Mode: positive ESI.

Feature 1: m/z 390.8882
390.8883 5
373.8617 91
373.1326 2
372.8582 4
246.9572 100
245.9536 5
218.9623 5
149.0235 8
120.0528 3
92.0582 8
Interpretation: Neutral losses: NH3 to 373.8617. Formula candidates: C12H6BrCl2N2O4+ 0.23. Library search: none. Eluted at 4.2 min.

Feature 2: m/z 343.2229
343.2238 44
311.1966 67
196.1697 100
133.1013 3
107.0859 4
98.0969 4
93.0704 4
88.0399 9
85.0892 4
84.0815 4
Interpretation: Neutral losses: CH4O to 311.1966. Formula candidates: C17H31N2O5+ 0.66. The first would be C17H30N2O5 as [M+H]+. Assuming C17H31N2O5+: peaks explained: 311.1966 C16H27N2O4+, 196.1697 C12H22NO+, 107.0859 C8H11+, 93.0704 C7H9+, 88.0399 C3H6NO2+. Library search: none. Eluted at 4.2 min.

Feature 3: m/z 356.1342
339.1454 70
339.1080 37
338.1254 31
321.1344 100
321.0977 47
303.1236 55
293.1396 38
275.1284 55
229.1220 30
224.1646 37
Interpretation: Composition C16H22NO8+; not identified further. Eluted at 4.2 min.
Peaks: 224.1646 = C13H22NO2+ loss of C3O6; 321.0977 = C16H17O7+ loss of H2O + NH3; 338.1254 = C16H20NO7+ loss of H2O; 339.1080 = C16H19O8+ loss of NH3

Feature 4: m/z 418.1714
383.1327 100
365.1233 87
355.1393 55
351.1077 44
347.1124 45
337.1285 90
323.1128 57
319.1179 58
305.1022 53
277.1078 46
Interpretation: Ion C18H28NO10+, likely [M+NH4]+ of C18H24O10; structure open. Eluted at 4.2 min.
Peaks: 277.1078 = C15H17O5+ loss of C3H11NO5; 305.1022 = C16H17O6+ loss of C2H11NO4; 319.1179 = C17H19O6+ loss of CH9NO4; 323.1128 = C16H19O7+ loss of C2H9NO3; 337.1285 = C17H21O7+ loss of CH7NO3; 347.1124 = C18H19O7+ loss of H9NO3; 351.1077 = C17H19O8+ loss of CH9NO2; 355.1393 = C17H23O8+ loss of CH5NO2; 365.1233 = C18H21O8+ loss of 2 H2O + NH3

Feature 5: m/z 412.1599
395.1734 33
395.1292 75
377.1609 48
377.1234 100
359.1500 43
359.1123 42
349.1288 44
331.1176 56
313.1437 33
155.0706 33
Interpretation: Ion C19H26NO9+, likely [M+NH4]+ of C19H22O9; structure open. Eluted at 4.2 min.
Peaks: 155.0706 = C8H11O3+; 331.1176 = C18H19O6+ loss of CH7NO3; 349.1288 = C18H21O7+ loss of CH5NO2; 359.1123 = C19H19O7+ loss of 2 H2O + NH3; 377.1234 = C19H21O8+ loss of H2O + NH3

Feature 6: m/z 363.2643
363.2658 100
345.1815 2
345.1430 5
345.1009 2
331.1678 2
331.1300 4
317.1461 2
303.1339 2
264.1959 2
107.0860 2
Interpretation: Ion formula probably C21H35N2O3+. A better scan would help confirm this. Eluted at 4.2 min.

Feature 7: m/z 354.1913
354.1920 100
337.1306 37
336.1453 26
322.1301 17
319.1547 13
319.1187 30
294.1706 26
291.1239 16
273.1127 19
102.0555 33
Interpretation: Ion formula probably C18H28NO6+. Eluted at 4.1 min.
Peaks: 102.0555 = C4H8NO2+; 273.1127 = C16H17O4+ loss of C2H11NO2; 291.1239 = C16H19O5+ loss of C2H9NO; 294.1706 = C16H24NO4+ loss of C2H4O2; 319.1547 = C18H23O5+ loss of H2O + NH3; 354.1920 = C18H28NO6+ precursor

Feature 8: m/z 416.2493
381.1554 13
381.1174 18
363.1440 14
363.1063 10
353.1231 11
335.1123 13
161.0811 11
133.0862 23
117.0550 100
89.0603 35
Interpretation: Ion C17H38NO10+, likely [M+NH4]+ of C17H34O10; structure open. A better scan would help confirm this. Eluted at 4.3 min.
Peaks: 89.0603 = C4H9O2+; 117.0550 = C5H9O3+; 133.0862 = C6H13O3+; 161.0811 = C7H13O4+
Ranked candidates for C17H34O10 [M+NH4]+: COC(=O)COCCOCCOCCOCCOCCOCCOCCO: 22%; other: 78%

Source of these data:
Source given for the study: environmental samples
Instrument: Q Exactive
Study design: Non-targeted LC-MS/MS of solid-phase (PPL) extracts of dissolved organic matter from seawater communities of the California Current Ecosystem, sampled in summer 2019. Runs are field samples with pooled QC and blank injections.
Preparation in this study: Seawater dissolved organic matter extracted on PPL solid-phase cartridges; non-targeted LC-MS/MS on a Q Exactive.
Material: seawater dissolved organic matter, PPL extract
Extract: PPL solid-phase extraction
Setting: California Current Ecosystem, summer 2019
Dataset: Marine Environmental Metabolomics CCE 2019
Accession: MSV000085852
